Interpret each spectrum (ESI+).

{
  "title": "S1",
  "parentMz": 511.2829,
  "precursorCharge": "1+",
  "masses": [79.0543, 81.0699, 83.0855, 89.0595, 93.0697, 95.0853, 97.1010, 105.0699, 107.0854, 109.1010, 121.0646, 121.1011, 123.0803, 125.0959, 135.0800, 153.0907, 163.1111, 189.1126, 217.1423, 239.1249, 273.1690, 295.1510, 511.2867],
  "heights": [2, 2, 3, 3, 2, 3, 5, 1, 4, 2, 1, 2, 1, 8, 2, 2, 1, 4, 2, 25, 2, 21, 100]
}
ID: Fragments with one fitting formula: 109.1010 C8H13+, 107.0854 C8H11+, 97.1010 C7H13+, 95.0853 C7H11+, 93.0697 C7H9+, 89.0595 C4H9O2+, 83.0855 C6H11+, 81.0699 C6H9+, 79.0543 C6H7+. Formula: undetermined. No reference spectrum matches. RT = 369 s

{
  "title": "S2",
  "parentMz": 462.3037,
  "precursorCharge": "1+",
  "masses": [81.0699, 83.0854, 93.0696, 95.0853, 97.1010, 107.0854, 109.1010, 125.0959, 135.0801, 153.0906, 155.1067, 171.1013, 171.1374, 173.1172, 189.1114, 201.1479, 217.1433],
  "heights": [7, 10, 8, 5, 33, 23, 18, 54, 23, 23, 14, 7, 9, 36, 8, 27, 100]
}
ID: Tentative composition C21H45NNaO8+. Another ion of the same compound would help confirm this. RT = 373 s.
Annotated peaks: 81.0699: C6H9+ | 83.0854: C6H11+ | 93.0696: C7H9+ | 95.0853: C7H11+ | 97.1010: C7H13+ | 107.0854: C8H11+ | 109.1010: C8H13+ | 153.0906: C9H13O2+ | 155.1067: C9H15O2+ | 171.1013: C9H15O3+ | 171.1374: C10H19O2+ | 173.1172: C9H17O3+ | 189.1114: C9H17O4+ | 201.1479: C11H21O3+ | 217.1433: C11H21O4+

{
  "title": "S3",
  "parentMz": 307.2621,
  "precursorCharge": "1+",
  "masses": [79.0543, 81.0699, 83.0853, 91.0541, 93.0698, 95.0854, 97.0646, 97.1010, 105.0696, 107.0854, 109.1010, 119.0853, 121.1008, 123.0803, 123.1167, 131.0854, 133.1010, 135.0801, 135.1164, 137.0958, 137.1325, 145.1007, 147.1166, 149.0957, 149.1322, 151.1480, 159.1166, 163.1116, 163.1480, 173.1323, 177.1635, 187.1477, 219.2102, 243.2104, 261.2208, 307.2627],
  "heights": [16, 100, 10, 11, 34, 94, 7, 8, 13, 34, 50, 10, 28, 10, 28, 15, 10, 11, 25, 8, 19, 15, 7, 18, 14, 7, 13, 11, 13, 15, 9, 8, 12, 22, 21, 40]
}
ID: Likely formula C20H34O2 ([M+H]+, ion C20H35O2+). RT = 372 s.
Annotated peaks: 79.0543: C6H7+ | 81.0699: C6H9+ | 83.0853: C6H11+ | 91.0541: C7H7+ | 93.0698: C7H9+ | 95.0854: C7H11+ | 97.0646: C6H9O+ | 97.1010: C7H13+ | 105.0696: C8H9+ | 107.0854: C8H11+ | 109.1010: C8H13+ | 119.0853: C9H11+ | 123.1167: C9H15+ | 131.0854: C10H11+ | 135.1164: C10H15+ | 137.0958: C9H13O+ | 137.1325: C10H17+ | 145.1007: C11H13+ | 147.1166: C11H15+ | 149.1322: C11H17+ | 151.1480: C11H19+ | 159.1166: C12H15+ | 163.1116: C11H15O+ | 163.1480: C12H19+ | 177.1635: C13H21+ | 219.2102: C16H27+ | 243.2104: C18H27+ | 261.2208: C18H29O+ | 307.2627: C20H35O2+ (precursor)

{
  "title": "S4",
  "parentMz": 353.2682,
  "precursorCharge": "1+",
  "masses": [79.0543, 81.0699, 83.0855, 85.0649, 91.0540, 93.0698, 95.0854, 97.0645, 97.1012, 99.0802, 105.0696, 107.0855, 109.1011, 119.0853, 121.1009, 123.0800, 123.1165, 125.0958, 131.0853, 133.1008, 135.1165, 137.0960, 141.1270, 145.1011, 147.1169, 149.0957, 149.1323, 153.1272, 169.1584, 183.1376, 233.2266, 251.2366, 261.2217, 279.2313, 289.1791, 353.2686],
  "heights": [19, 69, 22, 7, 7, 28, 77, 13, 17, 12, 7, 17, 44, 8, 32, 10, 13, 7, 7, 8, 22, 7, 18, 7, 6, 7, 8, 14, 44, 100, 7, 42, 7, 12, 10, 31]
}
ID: Tentatively the lipid MG 18:2;O (C21H38O5, [M+H-H2O]+). RT = 358 s.
Annotated peaks: 79.0543: C6H7+ | 81.0699: C6H9+ | 83.0855: C6H11+ | 85.0649: C5H9O+ | 91.0540: C7H7+ | 93.0698: C7H9+ | 95.0854: C7H11+ | 97.0645: C6H9O+ | 97.1012: C7H13+ | 99.0802: C6H11O+ | 105.0696: C8H9+ | 107.0855: C8H11+ | 109.1011: C8H13+ | 119.0853: C9H11+ | 123.1165: C9H15+ | 131.0853: C10H11+ | 135.1165: C10H15+ | 137.0960: C9H13O+ | 141.1270: C9H17O+ | 145.1011: C11H13+ | 147.1169: C11H15+ | 149.1323: C11H17+ | 153.1272: C10H17O+ | 169.1584: C11H21O+ | 183.1376: C11H19O2+ | 233.2266: C17H29+ | 251.2366: C17H31O+ | 261.2217: C18H29O+ | 279.2313: C18H31O2+ | 353.2686: C21H37O4+ (precursor)

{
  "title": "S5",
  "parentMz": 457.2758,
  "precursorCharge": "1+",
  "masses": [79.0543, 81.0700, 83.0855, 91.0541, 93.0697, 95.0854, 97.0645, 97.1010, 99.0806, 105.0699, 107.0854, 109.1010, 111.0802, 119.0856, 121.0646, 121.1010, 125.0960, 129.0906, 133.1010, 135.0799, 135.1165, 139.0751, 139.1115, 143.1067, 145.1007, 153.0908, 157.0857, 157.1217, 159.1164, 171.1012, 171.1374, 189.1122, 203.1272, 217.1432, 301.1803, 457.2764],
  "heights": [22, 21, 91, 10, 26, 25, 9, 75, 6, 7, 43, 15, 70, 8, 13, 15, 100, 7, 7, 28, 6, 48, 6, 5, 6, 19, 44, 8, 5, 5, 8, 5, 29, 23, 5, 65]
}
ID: Fragments with one fitting formula: 171.1012 C9H15O3+, 157.0857 C8H13O3+, 145.1007 C11H13+, 143.1067 C8H15O2+, 139.1115 C9H15O+, 135.1165 C10H15+, 121.0646 C8H9O+, 119.0856 C9H11+, 111.0802 C7H11O+, 109.1010 C8H13+, 107.0854 C8H11+, 105.0699 C8H9+, 99.0806 C6H11O+, 97.1010 C7H13+, 97.0645 C6H9O+, 95.0854 C7H11+, 93.0697 C7H9+, 91.0541 C7H7+, 83.0855 C6H11+, 81.0700 C6H9+, 79.0543 C6H7+. Ranked ion formulas (unconfirmed): C22H42NaO8+, score 0.17. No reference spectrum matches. RT = 354 s

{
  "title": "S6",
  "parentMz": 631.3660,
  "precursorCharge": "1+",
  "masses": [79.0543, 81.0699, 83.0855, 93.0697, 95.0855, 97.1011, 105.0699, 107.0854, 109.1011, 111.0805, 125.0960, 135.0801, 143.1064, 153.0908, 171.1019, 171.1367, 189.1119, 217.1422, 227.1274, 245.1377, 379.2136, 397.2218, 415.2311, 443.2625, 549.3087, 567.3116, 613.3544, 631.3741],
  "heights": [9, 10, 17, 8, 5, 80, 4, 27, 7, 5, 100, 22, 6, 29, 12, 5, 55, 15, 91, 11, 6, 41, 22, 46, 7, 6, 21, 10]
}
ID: Likely formula C32H54O12 ([M+H]+, ion C32H55O12+). RT = 360 s.
Annotated peaks: 79.0543: C6H7+ | 81.0699: C6H9+ | 83.0855: C6H11+ | 93.0697: C7H9+ | 95.0855: C7H11+ | 97.1011: C7H13+ | 105.0699: C8H9+ | 107.0854: C8H11+ | 109.1011: C8H13+ | 111.0805: C7H11O+ | 143.1064: C8H15O2+ | 153.0908: C9H13O2+ | 171.1019: C9H15O3+ | 171.1367: C10H19O2+ | 189.1119: C9H17O4+ | 217.1422: C11H21O4+ | 227.1274: C12H19O4+ | 245.1377: C12H21O5+ | 397.2218: C21H33O7+ | 415.2311: C21H35O8+ | 443.2625: C23H39O8+ | 631.3741: C32H55O12+ (precursor)

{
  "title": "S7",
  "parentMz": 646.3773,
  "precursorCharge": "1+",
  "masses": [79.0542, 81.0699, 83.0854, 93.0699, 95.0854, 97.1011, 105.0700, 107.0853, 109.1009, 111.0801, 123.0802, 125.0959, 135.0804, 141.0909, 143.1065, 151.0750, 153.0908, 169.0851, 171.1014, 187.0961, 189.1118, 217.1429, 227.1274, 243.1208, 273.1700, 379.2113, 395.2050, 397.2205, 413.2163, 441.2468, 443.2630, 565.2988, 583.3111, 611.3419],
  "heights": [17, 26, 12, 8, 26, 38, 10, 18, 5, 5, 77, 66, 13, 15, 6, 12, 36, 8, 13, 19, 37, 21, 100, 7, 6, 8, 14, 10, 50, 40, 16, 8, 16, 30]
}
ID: Likely formula C32H52O12 ([M+NH4]+, ion C32H56NO12+). RT = 355 s.
Annotated peaks: 79.0542: C6H7+ | 81.0699: C6H9+ | 83.0854: C6H11+ | 93.0699: C7H9+ | 95.0854: C7H11+ | 97.1011: C7H13+ | 105.0700: C8H9+ | 107.0853: C8H11+ | 109.1009: C8H13+ | 111.0801: C7H11O+ | 141.0909: C8H13O2+ | 143.1065: C8H15O2+ | 151.0750: C9H11O2+ | 153.0908: C9H13O2+ | 169.0851: C9H13O3+ | 171.1014: C9H15O3+ | 187.0961: C9H15O4+ | 189.1118: C9H17O4+ | 217.1429: C11H21O4+ | 227.1274: C12H19O4+ | 273.1700: C14H25O5+ | 379.2113: C21H31O6+ | 395.2050: C21H31O7+ | 397.2205: C21H33O7+ | 413.2163: C21H33O8+ | 441.2468: C23H37O8+ | 443.2630: C23H39O8+ | 565.2988: C30H45O10+ | 583.3111: C30H47O11+ | 611.3419: C32H51O11+

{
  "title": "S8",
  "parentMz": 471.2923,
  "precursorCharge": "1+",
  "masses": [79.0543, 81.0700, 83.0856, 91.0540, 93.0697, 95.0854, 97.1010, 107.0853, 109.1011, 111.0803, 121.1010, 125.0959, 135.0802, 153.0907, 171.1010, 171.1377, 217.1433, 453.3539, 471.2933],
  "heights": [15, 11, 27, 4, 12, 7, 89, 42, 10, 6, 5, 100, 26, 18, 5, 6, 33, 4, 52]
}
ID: Tentative composition C25H43O8+. Another ion of the same compound would help confirm this. RT = 369 s.
Annotated peaks: 79.0543: C6H7+ | 81.0700: C6H9+ | 83.0856: C6H11+ | 91.0540: C7H7+ | 93.0697: C7H9+ | 95.0854: C7H11+ | 97.1010: C7H13+ | 107.0853: C8H11+ | 109.1011: C8H13+ | 111.0803: C7H11O+ | 153.0907: C9H13O2+ | 171.1010: C9H15O3+ | 171.1377: C10H19O2+ | 217.1433: C11H21O4+ | 471.2933: C25H43O8+ (precursor)

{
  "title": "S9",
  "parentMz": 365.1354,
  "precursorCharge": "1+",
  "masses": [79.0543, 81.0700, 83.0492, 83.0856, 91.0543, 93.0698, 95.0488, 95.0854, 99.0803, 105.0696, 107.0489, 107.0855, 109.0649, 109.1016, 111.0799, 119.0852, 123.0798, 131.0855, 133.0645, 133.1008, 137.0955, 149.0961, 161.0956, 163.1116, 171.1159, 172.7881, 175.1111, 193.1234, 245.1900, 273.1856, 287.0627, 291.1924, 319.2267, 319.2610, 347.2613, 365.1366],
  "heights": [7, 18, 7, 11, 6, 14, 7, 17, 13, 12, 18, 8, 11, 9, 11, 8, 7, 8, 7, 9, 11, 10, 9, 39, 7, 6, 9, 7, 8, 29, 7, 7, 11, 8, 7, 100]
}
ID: Likely formula C20H22O5 ([M+Na]+, ion C20H22NaO5+). RT = 371 s.
Annotated peaks: 79.0543: C6H7+ | 81.0700: C6H9+ | 83.0492: C5H7O+ | 83.0856: C6H11+ | 91.0543: C7H7+ | 93.0698: C7H9+ | 95.0488: C6H7O+ | 95.0854: C7H11+ | 99.0803: C6H11O+ | 105.0696: C8H9+ | 107.0489: C7H7O+ | 107.0855: C8H11+ | 109.0649: C7H9O+ | 109.1016: C8H13+ | 111.0799: C7H11O+ | 119.0852: C9H11+ | 131.0855: C10H11+ | 133.0645: C9H9O+ | 137.0955: C9H13O+ | 161.0956: C11H13O+ | 163.1116: C11H15O+ | 171.1159: C13H15+ | 175.1111: C12H15O+ | 365.1366: C20H22NaO5+ (precursor)

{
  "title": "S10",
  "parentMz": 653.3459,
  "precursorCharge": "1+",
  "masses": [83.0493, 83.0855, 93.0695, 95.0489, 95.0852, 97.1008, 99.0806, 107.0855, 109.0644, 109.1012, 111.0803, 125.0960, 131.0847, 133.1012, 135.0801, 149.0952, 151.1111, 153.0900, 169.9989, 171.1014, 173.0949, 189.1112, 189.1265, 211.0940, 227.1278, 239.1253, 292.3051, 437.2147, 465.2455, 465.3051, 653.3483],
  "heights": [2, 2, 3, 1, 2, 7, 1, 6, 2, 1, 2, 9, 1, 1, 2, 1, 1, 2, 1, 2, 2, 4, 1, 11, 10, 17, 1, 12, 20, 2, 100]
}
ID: Tentative composition C32H54NaO12+. RT = 360 s.
Structure candidates for C32H54O12 [M+Na]+, most likely first: CCOC(=O)CCCCCCCC(=O)OCC(COC(=O)CCCCCCCC(=O)O)OC(=O)CCCCCCCC(=O)O (in silico), p=0.11 | something else, p=0.89
Annotated peaks: 83.0493: C5H7O+ | 83.0855: C6H11+ | 93.0695: C7H9+ | 95.0489: C6H7O+ | 95.0852: C7H11+ | 97.1008: C7H13+ | 99.0806: C6H11O+ | 107.0855: C8H11+ | 109.0644: C7H9O+ | 109.1012: C8H13+ | 111.0803: C7H11O+ | 131.0847: C10H11+ | 151.1111: C10H15O+ | 153.0900: C9H13O2+ | 171.1014: C9H15O3+ | 173.0949: C12H13O+ | 189.1112: C9H17O4+ | 189.1265: C13H17O+ | 211.0940: C9H16NaO4+ | 227.1278: C12H19O4+ | 239.1253: C11H20NaO4+ | 465.3051: C23H45O9+ | 653.3483: C32H54NaO12+ (precursor)

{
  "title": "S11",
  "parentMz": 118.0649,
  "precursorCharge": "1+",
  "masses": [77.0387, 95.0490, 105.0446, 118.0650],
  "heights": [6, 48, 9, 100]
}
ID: Tentative composition C8H8N+. RT = 364 s

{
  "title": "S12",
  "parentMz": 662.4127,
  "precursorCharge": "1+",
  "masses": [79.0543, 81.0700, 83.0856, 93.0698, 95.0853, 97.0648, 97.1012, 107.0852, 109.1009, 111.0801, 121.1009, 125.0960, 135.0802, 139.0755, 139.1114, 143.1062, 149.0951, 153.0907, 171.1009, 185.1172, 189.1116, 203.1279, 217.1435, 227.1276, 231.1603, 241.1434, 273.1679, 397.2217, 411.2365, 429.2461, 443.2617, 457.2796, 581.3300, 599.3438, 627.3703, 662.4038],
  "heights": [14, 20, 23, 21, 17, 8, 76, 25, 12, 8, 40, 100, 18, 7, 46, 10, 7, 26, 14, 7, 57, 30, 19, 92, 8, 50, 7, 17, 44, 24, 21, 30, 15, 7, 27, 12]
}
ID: Tentative composition C33H60NO12+. RT = 370 s.
Annotated peaks: 79.0543: C6H7+ | 81.0700: C6H9+ | 83.0856: C6H11+ | 93.0698: C7H9+ | 95.0853: C7H11+ | 97.0648: C6H9O+ | 97.1012: C7H13+ | 107.0852: C8H11+ | 109.1009: C8H13+ | 111.0801: C7H11O+ | 139.0755: C8H11O2+ | 139.1114: C9H15O+ | 143.1062: C8H15O2+ | 153.0907: C9H13O2+ | 171.1009: C9H15O3+ | 185.1172: C10H17O3+ | 189.1116: C9H17O4+ | 203.1279: C10H19O4+ | 217.1435: C11H21O4+ | 227.1276: C12H19O4+ | 241.1434: C13H21O4+ | 397.2217: C21H33O7+ | 411.2365: C22H35O7+ | 429.2461: C22H37O8+ | 443.2617: C23H39O8+ | 457.2796: C24H41O8+ | 581.3300: C31H49O10+ | 599.3438: C31H51O11+ | 627.3703: C33H55O11+ | 662.4038: C33H60NO12+ (precursor)

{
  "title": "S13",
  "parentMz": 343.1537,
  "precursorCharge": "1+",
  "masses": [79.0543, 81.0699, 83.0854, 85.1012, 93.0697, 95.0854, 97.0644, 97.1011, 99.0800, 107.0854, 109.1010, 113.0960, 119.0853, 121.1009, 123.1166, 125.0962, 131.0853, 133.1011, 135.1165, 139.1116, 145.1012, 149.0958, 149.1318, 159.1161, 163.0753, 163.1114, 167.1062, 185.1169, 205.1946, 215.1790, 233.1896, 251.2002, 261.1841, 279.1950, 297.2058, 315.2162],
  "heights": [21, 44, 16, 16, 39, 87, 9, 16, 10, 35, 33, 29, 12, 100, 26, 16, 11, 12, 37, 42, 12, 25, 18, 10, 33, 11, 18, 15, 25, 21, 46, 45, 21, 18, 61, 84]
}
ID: Tentative composition C20H23O5+. This scan alone may not settle the call. RT = 357 s.
Annotated peaks: 79.0543: C6H7+ | 81.0699: C6H9+ | 83.0854: C6H11+ | 85.1012: C6H13+ | 93.0697: C7H9+ | 95.0854: C7H11+ | 97.0644: C6H9O+ | 97.1011: C7H13+ | 99.0800: C6H11O+ | 107.0854: C8H11+ | 109.1010: C8H13+ | 113.0960: C7H13O+ | 119.0853: C9H11+ | 123.1166: C9H15+ | 131.0853: C10H11+ | 135.1165: C10H15+ | 139.1116: C9H15O+ | 145.1012: C11H13+ | 149.1318: C11H17+ | 159.1161: C12H15+ | 163.0753: C10H11O2+ | 163.1114: C11H15O+ | 167.1062: C10H15O2+ | 185.1169: C10H17O3+

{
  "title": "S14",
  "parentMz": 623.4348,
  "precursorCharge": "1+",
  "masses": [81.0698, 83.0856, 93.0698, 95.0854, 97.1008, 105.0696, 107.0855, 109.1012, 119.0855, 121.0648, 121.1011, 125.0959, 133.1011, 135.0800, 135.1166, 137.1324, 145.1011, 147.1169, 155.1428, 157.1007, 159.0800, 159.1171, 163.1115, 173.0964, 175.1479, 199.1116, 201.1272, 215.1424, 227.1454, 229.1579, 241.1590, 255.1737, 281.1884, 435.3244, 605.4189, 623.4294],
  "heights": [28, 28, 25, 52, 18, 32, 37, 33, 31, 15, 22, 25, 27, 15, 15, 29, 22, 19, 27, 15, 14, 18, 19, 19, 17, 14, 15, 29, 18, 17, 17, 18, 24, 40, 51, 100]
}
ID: Fragments with one fitting formula: 163.1115 C11H15O+, 159.1171 C12H15+, 157.1007 C12H13+, 155.1428 C10H19O+, 147.1169 C11H15+, 145.1011 C11H13+, 137.1324 C10H17+, 135.1166 C10H15+, 121.0648 C8H9O+, 119.0855 C9H11+, 109.1012 C8H13+, 107.0855 C8H11+, 105.0696 C8H9+, 97.1008 C7H13+, 95.0854 C7H11+, 93.0698 C7H9+, 83.0856 C6H11+, 81.0698 C6H9+. Formula: undetermined. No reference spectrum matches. RT = 356 s

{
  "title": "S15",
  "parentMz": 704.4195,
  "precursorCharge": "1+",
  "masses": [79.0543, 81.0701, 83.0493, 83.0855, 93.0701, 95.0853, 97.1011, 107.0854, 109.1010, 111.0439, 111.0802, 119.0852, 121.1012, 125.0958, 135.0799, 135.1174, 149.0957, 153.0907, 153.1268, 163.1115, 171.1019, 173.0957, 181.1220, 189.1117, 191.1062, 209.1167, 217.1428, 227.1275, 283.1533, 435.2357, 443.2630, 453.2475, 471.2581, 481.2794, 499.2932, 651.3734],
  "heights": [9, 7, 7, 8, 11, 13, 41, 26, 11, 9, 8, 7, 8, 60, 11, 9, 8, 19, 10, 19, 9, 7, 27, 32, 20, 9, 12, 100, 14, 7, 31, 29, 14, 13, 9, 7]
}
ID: Ranked ion formulas (unconfirmed): C35H62NO13+, score 0.51. The first would be C35H58O13 as [M+NH4]+. Assuming C35H62NO13+: fragment formulas: 651.3734 C35H55O11+, 481.2794 C26H41O8+, 471.2581 C24H39O9+, 453.2475 C24H37O8+, 443.2630 C23H39O8+, 283.1533 C15H23O5+, 227.1275 C12H19O4+, 217.1428 C11H21O4+, 209.1167 C12H17O3+, 191.1062 C12H15O2+, 189.1117 C9H17O4+, 181.1220 C11H17O2+, 173.0957 C12H13O+, 171.1019 C9H15O3+, 163.1115 C11H15O+, 153.1268 C10H17O+, 153.0907 C9H13O2+, 135.1174 C10H15+, 119.0852 C9H11+, 111.0802 C7H11O+, 111.0439 C6H7O2+, 109.1010 C8H13+, 107.0854 C8H11+, 97.1011 C7H13+, 95.0853 C7H11+, 93.0701 C7H9+, 83.0855 C6H11+, 83.0493 C5H7O+, 81.0701 C6H9+, 79.0543 C6H7+. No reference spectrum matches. RT = 359 s

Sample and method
MS platform: Q Exactive
Sample: run type: blank
Dataset: Homechem LCMS data
Repository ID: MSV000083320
